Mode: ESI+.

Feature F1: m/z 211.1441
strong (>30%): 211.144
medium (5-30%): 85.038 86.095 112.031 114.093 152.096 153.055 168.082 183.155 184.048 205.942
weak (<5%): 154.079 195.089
Likely formula C11H18N2O2 ([M+H]+, ion C11H19N2O2+). Observed at 6.5 min.

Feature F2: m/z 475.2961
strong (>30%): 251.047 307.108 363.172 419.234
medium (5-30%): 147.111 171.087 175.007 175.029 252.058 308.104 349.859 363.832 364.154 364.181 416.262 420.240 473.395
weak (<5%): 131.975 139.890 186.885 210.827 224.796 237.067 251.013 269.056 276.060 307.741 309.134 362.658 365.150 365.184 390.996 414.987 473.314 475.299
Tentatively bis(2,4-ditert-butylphenyl) hydrogen phosphate, CC(C)(C)c1ccc(OP(=O)(O)Oc2ccc(C(C)(C)C)cc2C(C)(C)C)c(C(C)(C)C)c1 (C28H43O4P, [M+H]+). Class: Organic phosphoric acids and derivatives. Observed at 6.5 min.
Peak assignments: m/z 237.067 C12H14O3P+ | m/z 307.108 C16H20O4P+ | m/z 363.172 C20H28O4P+ | m/z 364.181 C20H29O4P+• | m/z 419.234 C24H36O4P+ | m/z 475.299 precursor
Structure candidates for C28H43O4P [M+H]+, most likely first: bis(2,4-ditert-butylphenyl) hydrogen phosphate, CC(C)(C)c1ccc(OP(=O)(O)Oc2ccc(C(C)(C)C)cc2C(C)(C)C)c(C(C)(C)C)c1 (0.67) | something else (0.33)

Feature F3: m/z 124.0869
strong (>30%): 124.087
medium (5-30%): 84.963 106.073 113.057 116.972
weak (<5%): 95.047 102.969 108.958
The ion is C6H10N3+. A better scan would help confirm this. Observed at 6.5 min.

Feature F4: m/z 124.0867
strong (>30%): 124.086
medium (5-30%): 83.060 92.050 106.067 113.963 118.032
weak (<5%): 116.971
The ion is C6H10N3+. A better scan would help confirm this. Observed at 6.5 min.

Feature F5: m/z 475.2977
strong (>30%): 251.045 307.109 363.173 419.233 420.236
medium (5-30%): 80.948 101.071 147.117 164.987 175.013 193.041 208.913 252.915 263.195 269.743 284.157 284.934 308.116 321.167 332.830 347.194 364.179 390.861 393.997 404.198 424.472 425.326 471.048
Ion formula probably C28H44O4P+. Observed at 6.5 min.
Peak assignments: m/z 147.117 C11H15+ | m/z 251.045 C12H12O4P+ | m/z 307.109 C16H20O4P+ | m/z 363.173 C20H28O4P+ | m/z 419.233 C24H36O4P+

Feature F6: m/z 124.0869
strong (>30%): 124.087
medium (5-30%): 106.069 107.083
The ion is C6H10N3+. A better scan would help confirm this. Observed at 6.5 min.

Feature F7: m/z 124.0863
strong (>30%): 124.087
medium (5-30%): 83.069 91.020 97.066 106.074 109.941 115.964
The ion is C6H10N3+. A better scan would help confirm this. Observed at 6.5 min.

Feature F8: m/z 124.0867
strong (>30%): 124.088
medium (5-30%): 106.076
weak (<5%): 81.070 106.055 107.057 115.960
Likely formula C6H9N3 ([M+H]+, ion C6H10N3+). Observed at 6.6 min.

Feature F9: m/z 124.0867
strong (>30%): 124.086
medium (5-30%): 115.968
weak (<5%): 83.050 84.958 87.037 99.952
Ion formula probably C6H10N3+. Observed at 6.6 min.

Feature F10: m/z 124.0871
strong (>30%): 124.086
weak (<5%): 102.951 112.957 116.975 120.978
Ion formula probably C6H10N3+. A better scan would help confirm this. Observed at 6.7 min.

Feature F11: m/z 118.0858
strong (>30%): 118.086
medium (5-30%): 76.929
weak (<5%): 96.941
Ion formula probably C5H12NO2+. A better scan would help confirm this. Observed at 6.7 min.

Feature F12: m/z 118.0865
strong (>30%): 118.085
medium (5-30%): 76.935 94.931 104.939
Ion formula probably C5H12NO2+. Observed at 6.8 min.

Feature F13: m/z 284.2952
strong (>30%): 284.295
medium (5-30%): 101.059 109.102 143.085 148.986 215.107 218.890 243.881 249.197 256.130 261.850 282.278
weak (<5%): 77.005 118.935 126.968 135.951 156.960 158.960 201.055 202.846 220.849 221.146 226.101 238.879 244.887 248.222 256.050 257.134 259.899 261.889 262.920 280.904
Ion formula probably C18H38NO+. Observed at 7.0 min.

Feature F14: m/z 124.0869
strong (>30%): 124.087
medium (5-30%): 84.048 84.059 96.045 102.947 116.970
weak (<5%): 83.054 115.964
The ion is C6H10N3+. A better scan would help confirm this. Observed at 7.0 min.

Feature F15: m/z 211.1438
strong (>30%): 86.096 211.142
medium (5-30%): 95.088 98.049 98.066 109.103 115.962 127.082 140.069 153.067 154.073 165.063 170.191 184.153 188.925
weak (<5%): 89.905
Ion formula probably C11H19N2O2+. Observed at 7.0 min.

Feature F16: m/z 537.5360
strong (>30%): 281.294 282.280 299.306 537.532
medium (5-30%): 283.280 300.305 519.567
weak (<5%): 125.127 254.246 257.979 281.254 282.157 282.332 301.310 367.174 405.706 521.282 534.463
[M+H]+ of C34H68N2O2; a weak lead is N-[2-(hexadecanoylamino)ethyl]hexadecanamide, CCCCCCCCCCCCCCCC(=O)NCCNC(=O)CCCCCCCCCCCCCCC or something close to it. Class: Fatty Acyls. A better scan would help confirm this. Observed at 7.4 min.
Peak assignments: m/z 281.294 C18H37N2+ | m/z 282.280 C18H36NO+ | m/z 299.306 C18H39N2O+ | m/z 537.532 precursor
Structure candidates for C34H68N2O2 [M+H]+, most likely first: N-[2-(hexadecanoylamino)ethyl]hexadecanamide, CCCCCCCCCCCCCCCC(=O)NCCNC(=O)CCCCCCCCCCCCCCC (0.63) | something else (0.37)

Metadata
MS platform: maXis
Run type: blank
Method: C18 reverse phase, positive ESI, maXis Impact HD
Title: HMP cultures full set
